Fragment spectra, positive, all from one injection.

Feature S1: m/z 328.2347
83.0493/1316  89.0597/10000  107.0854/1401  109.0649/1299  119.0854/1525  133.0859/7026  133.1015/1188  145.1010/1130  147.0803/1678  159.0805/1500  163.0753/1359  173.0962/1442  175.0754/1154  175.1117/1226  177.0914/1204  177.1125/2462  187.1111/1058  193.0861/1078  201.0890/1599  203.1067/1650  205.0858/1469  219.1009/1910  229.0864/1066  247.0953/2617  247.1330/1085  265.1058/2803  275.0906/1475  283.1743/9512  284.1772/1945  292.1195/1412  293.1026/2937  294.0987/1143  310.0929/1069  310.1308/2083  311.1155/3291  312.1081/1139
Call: By mass alone: 145.1010 C11H13+, 133.1015 C10H13+, 119.0854 C9H11+, 109.0649 C7H9O+, 107.0854 C8H11+, 89.0597 C4H9O2+, 83.0493 C5H7O+. Commonly read as 89.0597 (polyethylene glycol unit), though other structures fit. Retention time: 2.9 min.

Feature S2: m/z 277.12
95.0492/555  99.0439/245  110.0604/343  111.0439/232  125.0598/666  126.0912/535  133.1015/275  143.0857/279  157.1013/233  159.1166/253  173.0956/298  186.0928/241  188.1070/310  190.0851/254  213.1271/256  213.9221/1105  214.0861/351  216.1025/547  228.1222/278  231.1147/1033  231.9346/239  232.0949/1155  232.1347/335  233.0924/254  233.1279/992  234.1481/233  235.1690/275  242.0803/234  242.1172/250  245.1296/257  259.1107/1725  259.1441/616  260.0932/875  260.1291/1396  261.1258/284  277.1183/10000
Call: By mass alone: 159.1166 C12H15+, 157.1013 C12H13+, 143.0857 C11H11+, 133.1015 C10H13+, 125.0598 C7H9O2+, 110.0604 C6H8NO+, 95.0492 C6H7O+. Retention time: 2.3 min.

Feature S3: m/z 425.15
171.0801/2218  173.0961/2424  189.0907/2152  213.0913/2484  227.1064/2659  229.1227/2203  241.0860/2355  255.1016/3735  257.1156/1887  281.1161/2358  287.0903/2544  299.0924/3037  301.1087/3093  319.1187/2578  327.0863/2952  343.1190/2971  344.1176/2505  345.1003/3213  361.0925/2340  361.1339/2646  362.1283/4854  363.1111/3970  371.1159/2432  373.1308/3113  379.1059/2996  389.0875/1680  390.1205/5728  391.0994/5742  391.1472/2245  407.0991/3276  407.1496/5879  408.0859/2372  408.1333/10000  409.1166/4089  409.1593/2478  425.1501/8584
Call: Unassigned. Retention time: 2.4 min.

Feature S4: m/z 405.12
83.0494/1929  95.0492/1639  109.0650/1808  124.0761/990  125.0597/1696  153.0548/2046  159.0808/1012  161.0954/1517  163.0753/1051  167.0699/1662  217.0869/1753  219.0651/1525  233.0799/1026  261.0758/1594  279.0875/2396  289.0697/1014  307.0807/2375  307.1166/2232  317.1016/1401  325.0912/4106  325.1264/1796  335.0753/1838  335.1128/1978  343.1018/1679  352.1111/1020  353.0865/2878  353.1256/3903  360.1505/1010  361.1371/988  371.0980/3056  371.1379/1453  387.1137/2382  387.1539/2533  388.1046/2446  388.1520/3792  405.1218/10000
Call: By mass alone: 153.0548 C8H9O3+, 125.0597 C7H9O2+, 124.0761 C7H10NO+, 109.0650 C7H9O+, 95.0492 C6H7O+, 83.0494 C5H7O+. Retention time: 2.6 min.

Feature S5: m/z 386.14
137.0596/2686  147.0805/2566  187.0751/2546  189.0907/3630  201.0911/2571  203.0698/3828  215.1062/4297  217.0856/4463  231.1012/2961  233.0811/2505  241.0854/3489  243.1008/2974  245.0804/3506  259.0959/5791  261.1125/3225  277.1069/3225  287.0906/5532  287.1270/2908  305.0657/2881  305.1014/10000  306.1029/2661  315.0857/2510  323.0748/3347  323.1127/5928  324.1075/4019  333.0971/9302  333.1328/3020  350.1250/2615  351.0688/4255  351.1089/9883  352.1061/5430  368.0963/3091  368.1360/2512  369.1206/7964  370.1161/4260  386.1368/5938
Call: Probably not a sample metabolite as such: calcium adduct ion, CaC12H30N2O7S+. (p = 0.68). Retention time: 2.2 min.

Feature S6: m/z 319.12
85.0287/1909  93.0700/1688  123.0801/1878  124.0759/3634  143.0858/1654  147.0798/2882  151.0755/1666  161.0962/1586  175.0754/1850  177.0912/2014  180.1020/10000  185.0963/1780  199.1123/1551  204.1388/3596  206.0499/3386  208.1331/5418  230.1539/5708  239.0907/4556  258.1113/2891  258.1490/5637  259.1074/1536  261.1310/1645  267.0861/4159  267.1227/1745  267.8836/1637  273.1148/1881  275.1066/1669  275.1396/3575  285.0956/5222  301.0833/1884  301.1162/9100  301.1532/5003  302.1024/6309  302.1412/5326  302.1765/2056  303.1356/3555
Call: By mass alone: 143.0858 C11H11+, 124.0759 C7H10NO+, 93.0700 C7H9+, 85.0287 C4H5O2+. Retention time: 2.5 min.

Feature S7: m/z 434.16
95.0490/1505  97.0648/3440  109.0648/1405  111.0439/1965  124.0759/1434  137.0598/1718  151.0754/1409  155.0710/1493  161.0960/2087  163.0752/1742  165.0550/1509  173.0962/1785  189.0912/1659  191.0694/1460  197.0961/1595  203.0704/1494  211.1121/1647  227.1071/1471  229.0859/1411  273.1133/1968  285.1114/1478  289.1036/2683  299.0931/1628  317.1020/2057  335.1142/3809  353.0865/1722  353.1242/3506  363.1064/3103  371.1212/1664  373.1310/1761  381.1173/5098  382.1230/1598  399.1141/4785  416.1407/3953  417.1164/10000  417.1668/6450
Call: By mass alone: 155.0710 C8H11O3+, 124.0759 C7H10NO+, 109.0648 C7H9O+, 97.0648 C6H9O+. Retention time: 2.7 min.

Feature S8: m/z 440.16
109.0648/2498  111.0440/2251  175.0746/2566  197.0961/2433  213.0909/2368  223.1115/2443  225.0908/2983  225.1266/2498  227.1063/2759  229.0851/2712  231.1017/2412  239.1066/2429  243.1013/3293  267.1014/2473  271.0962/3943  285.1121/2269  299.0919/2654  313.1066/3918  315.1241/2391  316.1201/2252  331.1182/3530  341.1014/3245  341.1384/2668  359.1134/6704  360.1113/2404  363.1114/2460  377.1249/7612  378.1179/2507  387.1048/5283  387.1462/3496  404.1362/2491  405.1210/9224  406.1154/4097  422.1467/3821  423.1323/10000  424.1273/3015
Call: By mass alone: 111.0440 C6H7O2+, 109.0648 C7H9O+. Retention time: 2.7 min.

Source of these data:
Source given for the study: environmental samples
Acquired on: Q Exactive
Preparation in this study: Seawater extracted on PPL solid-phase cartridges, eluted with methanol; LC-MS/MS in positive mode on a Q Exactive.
Run details: method: positive mode; extract: PPL solid-phase extraction; material: seawater dissolved organic matter
Project: Marine DOM Hawaii K-Bay Survey
MassIVE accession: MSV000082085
